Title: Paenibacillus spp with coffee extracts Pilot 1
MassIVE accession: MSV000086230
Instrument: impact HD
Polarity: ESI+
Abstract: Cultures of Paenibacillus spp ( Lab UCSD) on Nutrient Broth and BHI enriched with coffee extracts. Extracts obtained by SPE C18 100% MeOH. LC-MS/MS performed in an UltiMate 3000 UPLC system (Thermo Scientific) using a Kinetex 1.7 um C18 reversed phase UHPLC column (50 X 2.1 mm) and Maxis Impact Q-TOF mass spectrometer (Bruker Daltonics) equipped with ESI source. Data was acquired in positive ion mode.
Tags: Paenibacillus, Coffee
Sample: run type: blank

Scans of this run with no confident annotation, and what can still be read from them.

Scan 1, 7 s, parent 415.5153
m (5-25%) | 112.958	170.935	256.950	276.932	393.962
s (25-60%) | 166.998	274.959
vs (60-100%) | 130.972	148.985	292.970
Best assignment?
Likely inorganic or metal-containing ion.

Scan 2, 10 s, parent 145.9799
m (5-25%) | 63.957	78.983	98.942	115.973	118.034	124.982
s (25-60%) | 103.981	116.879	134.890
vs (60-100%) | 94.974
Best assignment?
Likely inorganic or metal-containing ion.

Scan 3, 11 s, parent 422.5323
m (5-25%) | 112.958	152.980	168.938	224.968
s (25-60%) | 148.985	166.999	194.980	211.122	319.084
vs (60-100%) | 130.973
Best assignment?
Likely inorganic or metal-containing ion.
